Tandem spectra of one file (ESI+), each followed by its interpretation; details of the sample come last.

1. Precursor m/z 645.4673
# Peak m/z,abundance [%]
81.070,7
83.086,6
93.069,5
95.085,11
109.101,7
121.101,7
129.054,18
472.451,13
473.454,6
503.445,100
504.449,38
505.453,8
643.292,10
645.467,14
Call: Best ion formula, uncertain: C37H66NaO7+. It comes off at 17.5 min.
Assigned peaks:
  645.467: C37H66NaO7+ precursor
  129.054: C6H9O3+
  121.101: C9H13+
  109.101: C8H13+
  95.085: C7H11+
  93.069: C7H9+
  83.086: C6H11+
  81.070: C6H9+

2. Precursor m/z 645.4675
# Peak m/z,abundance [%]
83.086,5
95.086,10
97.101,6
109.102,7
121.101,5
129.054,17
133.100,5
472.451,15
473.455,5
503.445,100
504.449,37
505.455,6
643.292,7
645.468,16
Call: Best ion formula, uncertain: C37H66NaO7+. It comes off at 17.5 min.
Assigned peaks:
  645.468: C37H66NaO7+ precursor
  133.100: C10H13+
  129.054: C6H9O3+
  121.101: C9H13+
  109.102: C8H13+
  97.101: C7H13+
  95.086: C7H11+
  83.086: C6H11+

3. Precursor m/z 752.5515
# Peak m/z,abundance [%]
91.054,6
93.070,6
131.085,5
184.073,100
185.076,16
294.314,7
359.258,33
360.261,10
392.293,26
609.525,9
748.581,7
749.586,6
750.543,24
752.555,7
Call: Best ion formula, uncertain: C43H79NO7P+. This scan alone may not settle the call. It comes off at 17.5 min.
Assigned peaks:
  752.555: C43H79NO7P+ precursor
  359.258: C23H35O3+
  294.314: C20H40N+
  184.073: C5H15NO4P+
  131.085: C10H11+
  93.070: C7H9+
  91.054: C7H7+

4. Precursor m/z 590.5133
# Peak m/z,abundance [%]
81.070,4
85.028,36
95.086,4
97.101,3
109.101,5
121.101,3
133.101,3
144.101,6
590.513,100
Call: Ranked ion formulas (unconfirmed): C37H68NO4+, score 0.81. If C37H68NO4+: fragment formulas: 133.101 C10H13+, 121.101 C9H13+, 109.101 C8H13+, 97.101 C7H13+, 95.086 C7H11+, 85.028 C4H5O2+, 81.070 C6H9+. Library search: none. It comes off at 17.6 min.

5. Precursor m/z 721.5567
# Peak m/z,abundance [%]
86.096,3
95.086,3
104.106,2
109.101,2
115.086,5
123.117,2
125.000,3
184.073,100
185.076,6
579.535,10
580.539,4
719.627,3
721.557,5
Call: Best ion formula, uncertain: C39H79NO8P+. What was isolated is the M+1 isotope of that ion. It comes off at 17.8 min.

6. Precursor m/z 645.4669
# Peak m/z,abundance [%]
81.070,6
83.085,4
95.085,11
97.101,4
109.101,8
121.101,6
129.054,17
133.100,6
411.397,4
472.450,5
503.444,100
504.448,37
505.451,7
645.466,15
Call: Best ion formula, uncertain: C37H66NaO7+. It comes off at 18.1 min.
Assigned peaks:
  645.466: C37H66NaO7+ precursor
  133.100: C10H13+
  129.054: C6H9O3+
  121.101: C9H13+
  109.101: C8H13+
  97.101: C7H13+
  95.085: C7H11+
  83.085: C6H11+
  81.070: C6H9+

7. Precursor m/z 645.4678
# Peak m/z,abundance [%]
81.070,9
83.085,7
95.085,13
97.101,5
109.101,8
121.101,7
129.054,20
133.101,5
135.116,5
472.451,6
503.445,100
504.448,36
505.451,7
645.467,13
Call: Best ion formula, uncertain: C37H66NaO7+. It comes off at 18.1 min.
Assigned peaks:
  645.467: C37H66NaO7+ precursor
  135.116: C10H15+
  133.101: C10H13+
  129.054: C6H9O3+
  121.101: C9H13+
  109.101: C8H13+
  97.101: C7H13+
  95.085: C7H11+
  83.085: C6H11+
  81.070: C6H9+

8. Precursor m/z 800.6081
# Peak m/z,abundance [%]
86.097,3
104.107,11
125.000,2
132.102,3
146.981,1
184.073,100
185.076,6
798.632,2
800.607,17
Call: Best ion formula, uncertain: C45H87NO8P+. It comes off at 18.1 min.
Assigned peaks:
  800.607: C45H87NO8P+ precursor
  184.073: C5H15NO4P+
  104.107: C5H14NO+

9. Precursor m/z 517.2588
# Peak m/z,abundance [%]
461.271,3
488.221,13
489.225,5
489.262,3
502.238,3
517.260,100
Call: Best ion formula, uncertain: C33H33N4O2+. Class: Tetrapyrroles and derivatives. It comes off at 18.7 min.
Assigned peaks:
  517.260: C33H33N4O2+ precursor
  489.262: C32H33N4O+ (CO lost)
  461.271: C31H33N4+ (C2O2 lost)
Possible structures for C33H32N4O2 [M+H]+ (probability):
  C=Cc1c(C)c2cc3nc4c5c6[nH]c(cc7nc(cc1[nH]2)C(C)=C7CC)c(C)c6C(=O)C5=C(O)CCC4C3C: 0.44
  none of these: 0.56

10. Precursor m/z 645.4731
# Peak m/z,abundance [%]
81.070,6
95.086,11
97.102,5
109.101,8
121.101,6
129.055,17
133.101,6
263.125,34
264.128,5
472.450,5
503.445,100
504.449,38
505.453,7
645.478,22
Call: Best ion formula, uncertain: C37H66NaO7+. It comes off at 21.6 min.
Assigned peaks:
  263.125: C13H20NaO4+
  133.101: C10H13+
  129.055: C6H9O3+
  121.101: C9H13+
  109.101: C8H13+
  97.102: C7H13+
  95.086: C7H11+
  81.070: C6H9+

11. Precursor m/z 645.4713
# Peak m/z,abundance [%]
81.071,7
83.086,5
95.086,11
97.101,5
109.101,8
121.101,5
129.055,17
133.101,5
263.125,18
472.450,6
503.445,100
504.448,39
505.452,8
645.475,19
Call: Best ion formula, uncertain: C37H66NaO7+. It comes off at 21.6 min.
Assigned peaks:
  645.475: C37H66NaO7+ precursor
  263.125: C13H20NaO4+
  133.101: C10H13+
  129.055: C6H9O3+
  121.101: C9H13+
  109.101: C8H13+
  97.101: C7H13+
  95.086: C7H11+
  83.086: C6H11+
  81.071: C6H9+

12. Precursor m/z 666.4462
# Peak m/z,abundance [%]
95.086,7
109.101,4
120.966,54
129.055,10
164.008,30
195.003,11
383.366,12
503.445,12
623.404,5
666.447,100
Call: Best ion formula, uncertain: C35H66NNaO7P+. It comes off at 21.6 min.
Assigned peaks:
  666.447: C35H66NNaO7P+ precursor
  623.404: C33H61NaO7P+ (C2H5N lost)
  195.003: C3H9NaO6P+
  164.008: C2H8NNaO4P+
  129.055: C6H9O3+
  109.101: C8H13+
  95.086: C7H11+

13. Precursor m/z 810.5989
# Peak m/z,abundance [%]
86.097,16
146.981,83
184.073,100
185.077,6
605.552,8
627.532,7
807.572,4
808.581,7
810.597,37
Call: Likely formula C46H84NO8P ([M+H]+, ion C46H85NO8P+). Class: Glycerophospholipids. This scan alone may not settle the call. It comes off at 21.7 min.
Assigned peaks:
  810.597: C46H85NO8P+ precursor
  627.532: C41H71O4+ (C5H14NO4P lost)
  605.552: C39H73O4+
  184.073: C5H15NO4P+
  86.097: C5H12N+

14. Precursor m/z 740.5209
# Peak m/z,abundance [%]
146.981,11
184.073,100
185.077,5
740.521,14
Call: Best ion formula, uncertain: C41H75NO8P+. It comes off at 21.8 min.
Assigned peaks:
  740.521: C41H75NO8P+ precursor
  184.073: C5H15NO4P+

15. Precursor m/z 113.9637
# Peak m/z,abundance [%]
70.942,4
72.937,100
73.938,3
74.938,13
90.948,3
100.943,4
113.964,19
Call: Reads as inorganic or metal-containing ion. It comes off at 22.1 min.

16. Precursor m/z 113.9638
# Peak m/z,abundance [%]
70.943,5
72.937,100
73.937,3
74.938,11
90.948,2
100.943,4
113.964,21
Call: Reads as inorganic or metal-containing ion. It comes off at 22.1 min.

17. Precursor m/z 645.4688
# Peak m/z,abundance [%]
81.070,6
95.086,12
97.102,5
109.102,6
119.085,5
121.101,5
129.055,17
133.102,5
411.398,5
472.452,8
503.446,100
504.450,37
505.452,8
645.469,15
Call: Best ion formula, uncertain: C37H66NaO7+. It comes off at 24.5 min.
Assigned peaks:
  645.469: C37H66NaO7+ precursor
  133.102: C10H13+
  129.055: C6H9O3+
  121.101: C9H13+
  119.085: C9H11+
  109.102: C8H13+
  97.102: C7H13+
  95.086: C7H11+
  81.070: C6H9+

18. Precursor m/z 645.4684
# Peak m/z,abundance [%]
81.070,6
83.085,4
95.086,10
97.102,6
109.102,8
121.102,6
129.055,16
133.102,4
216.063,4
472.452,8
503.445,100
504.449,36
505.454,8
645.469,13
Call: Best ion formula, uncertain: C37H66NaO7+. It comes off at 24.6 min.
Assigned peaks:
  645.469: C37H66NaO7+ precursor
  133.102: C10H13+
  129.055: C6H9O3+
  121.102: C9H13+
  109.102: C8H13+
  97.102: C7H13+
  95.086: C7H11+
  83.085: C6H11+
  81.070: C6H9+

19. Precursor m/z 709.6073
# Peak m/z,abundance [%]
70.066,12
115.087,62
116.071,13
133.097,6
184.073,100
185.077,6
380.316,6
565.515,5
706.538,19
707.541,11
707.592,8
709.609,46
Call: Low-mass fragments fit 116.071 C5H10NO2+, 115.087 C5H11N2O+, 70.066 C4H8N+. Formula: undetermined. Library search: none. It comes off at 24.8 min.

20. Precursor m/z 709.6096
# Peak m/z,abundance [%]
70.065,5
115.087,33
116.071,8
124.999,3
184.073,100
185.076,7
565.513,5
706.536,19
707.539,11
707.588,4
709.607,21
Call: Low-mass fragments fit 116.071 C5H10NO2+, 115.087 C5H11N2O+. Formula: undetermined. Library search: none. It comes off at 24.8 min.

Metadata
Source: Aplysinella (sponge)
Material: frozen sponge tissue
Method: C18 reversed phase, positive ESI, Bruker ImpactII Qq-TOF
Extract: dichloromethane-methanol (1:1)
Setting: Guam
Data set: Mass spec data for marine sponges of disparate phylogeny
